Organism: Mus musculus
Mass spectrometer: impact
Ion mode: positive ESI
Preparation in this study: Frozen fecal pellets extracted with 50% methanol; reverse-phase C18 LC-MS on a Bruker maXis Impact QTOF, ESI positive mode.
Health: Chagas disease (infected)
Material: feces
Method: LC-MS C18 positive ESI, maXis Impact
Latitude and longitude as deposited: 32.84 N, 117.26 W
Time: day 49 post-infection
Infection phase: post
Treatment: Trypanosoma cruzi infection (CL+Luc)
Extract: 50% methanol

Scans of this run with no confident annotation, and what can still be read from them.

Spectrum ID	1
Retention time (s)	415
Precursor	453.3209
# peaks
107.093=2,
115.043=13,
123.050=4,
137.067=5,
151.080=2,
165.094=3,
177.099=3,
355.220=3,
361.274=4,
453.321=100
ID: The ion is C24H46NaO6+. A better scan would help confirm this.

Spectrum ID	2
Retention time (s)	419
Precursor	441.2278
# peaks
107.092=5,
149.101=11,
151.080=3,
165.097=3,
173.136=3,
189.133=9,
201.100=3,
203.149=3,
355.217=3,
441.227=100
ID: The ion is C24H34NaO6+. A better scan would help confirm this.

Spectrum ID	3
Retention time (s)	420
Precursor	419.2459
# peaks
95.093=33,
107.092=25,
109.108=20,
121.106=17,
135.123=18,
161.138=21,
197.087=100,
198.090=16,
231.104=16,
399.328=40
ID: Best ion formula, uncertain: C24H35O6+. A better scan would help confirm this. Some main peaks are unassigned, so the spectrum may be mixed.

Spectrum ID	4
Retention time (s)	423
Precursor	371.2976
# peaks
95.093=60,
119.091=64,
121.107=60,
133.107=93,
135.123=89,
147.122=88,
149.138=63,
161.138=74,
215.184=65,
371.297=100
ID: Best ion formula, uncertain: C25H39O2+. A better scan would help confirm this. Some main peaks are unassigned, so the spectrum may be mixed.

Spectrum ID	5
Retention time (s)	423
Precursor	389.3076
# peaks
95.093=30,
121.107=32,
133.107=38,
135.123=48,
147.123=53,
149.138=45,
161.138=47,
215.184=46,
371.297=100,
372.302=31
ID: The ion is C25H41O3+. Some main peaks are unassigned, so the spectrum may be mixed.

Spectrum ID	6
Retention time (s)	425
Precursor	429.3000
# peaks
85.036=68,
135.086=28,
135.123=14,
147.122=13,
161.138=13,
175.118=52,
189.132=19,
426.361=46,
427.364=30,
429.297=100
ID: Best ion formula, uncertain: C25H42NaO4+. A better scan would help confirm this. Some main peaks are unassigned, so the spectrum may be mixed.

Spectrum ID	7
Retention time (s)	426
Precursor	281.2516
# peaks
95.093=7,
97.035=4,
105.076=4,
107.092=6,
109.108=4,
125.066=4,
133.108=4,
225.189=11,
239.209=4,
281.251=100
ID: Best ion formula, uncertain: C18H33O2+. A better scan would help confirm this.

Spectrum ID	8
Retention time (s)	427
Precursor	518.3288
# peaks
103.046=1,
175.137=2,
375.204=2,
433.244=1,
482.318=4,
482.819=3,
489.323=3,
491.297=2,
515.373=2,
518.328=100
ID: Best ion formula, uncertain: C26H49NO7P+. A better scan would help confirm this.

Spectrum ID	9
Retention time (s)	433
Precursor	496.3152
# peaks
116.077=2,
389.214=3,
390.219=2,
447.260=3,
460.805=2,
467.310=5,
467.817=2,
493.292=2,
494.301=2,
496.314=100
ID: Best ion formula, uncertain: C24H48O8P+. The selected precursor is its M+1 isotope peak.

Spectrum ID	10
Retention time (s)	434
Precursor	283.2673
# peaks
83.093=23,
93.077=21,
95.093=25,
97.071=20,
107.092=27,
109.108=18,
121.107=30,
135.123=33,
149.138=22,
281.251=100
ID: Best ion formula, uncertain: C18H35O2+. Some main peaks are unassigned, so the spectrum may be mixed.

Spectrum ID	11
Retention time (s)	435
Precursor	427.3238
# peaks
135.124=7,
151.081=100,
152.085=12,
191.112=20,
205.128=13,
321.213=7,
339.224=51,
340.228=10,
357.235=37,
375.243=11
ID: Likely formula C28H42O3 ([M+H]+, ion C28H43O3+). Some main peaks are unassigned, so the spectrum may be mixed.

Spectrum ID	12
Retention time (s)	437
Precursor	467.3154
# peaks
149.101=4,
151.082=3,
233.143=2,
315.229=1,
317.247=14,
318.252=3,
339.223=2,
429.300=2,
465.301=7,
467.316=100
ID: Best ion formula, uncertain: C28H44NaO4+. A better scan would help confirm this.

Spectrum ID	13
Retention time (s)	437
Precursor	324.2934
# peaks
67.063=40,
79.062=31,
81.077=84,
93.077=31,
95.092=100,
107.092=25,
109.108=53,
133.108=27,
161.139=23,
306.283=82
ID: Best ion formula, uncertain: C20H38NO2+. A better scan would help confirm this. Some main peaks are unassigned, so the spectrum may be mixed.

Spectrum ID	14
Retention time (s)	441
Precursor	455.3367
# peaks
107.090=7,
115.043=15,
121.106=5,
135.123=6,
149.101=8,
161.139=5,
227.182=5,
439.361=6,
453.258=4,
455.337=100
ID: Best ion formula, uncertain: C24H48NaO6+. A better scan would help confirm this.

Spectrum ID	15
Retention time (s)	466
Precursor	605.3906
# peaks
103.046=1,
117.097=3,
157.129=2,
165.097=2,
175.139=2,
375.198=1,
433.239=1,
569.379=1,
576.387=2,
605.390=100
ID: Not annotated.

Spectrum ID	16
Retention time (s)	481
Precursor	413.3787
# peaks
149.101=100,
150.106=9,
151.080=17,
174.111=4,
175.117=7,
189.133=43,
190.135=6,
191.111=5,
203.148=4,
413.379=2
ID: Best ion formula, uncertain: C29H49O+. A better scan would help confirm this. Some main peaks are unassigned, so the spectrum may be mixed.

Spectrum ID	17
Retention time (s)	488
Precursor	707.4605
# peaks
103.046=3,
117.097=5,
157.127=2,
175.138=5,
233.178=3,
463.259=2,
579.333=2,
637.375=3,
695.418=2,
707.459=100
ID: Best ion formula, uncertain: C34H68NaO13+. A better scan would help confirm this.

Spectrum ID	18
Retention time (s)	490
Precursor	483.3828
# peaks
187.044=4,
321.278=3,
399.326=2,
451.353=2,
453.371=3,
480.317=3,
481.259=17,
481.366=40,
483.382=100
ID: Best ion formula, uncertain: C30H52NaO3+. A better scan would help confirm this.

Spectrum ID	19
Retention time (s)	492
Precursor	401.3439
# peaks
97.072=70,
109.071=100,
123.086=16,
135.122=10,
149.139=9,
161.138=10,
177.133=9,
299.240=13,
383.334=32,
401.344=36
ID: Likely formula C27H44O2 ([M+H]+, ion C27H45O2+). Some main peaks are unassigned, so the spectrum may be mixed.

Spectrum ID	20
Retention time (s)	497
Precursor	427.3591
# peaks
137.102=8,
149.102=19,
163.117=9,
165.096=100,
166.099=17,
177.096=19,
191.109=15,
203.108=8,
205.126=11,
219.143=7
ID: Best ion formula, uncertain: C29H47O2+. A better scan would help confirm this. Some main peaks are unassigned, so the spectrum may be mixed.

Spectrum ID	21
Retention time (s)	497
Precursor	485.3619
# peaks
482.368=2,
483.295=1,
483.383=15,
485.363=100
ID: The ion is C29H50NaO4+. This ion alone may not settle the call.

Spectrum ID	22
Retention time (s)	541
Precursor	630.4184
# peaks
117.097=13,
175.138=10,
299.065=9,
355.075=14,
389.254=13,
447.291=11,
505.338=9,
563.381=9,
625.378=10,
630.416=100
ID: Likely siloxane background ion. A better scan would help confirm this. Estimated probability 0.93.

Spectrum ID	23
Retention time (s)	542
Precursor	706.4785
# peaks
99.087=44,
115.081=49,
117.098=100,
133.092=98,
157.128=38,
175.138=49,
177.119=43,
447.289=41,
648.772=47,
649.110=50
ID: Not annotated.

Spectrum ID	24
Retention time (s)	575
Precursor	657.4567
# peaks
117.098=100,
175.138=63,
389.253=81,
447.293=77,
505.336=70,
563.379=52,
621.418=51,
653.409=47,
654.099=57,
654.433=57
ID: Best ion formula, uncertain: C34H66NaO10+. This spectrum alone may not be enough to confirm it. Some main peaks are unassigned, so the spectrum may be mixed.

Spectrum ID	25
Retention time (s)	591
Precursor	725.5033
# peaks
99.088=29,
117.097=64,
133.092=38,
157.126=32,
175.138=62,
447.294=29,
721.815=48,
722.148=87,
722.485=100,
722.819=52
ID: Unassigned.

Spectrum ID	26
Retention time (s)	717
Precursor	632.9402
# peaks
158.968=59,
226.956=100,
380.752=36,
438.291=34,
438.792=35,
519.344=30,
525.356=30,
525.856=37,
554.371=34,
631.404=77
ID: Likely inorganic or metal-containing ion. A better scan would help confirm this. Estimated probability 0.62.
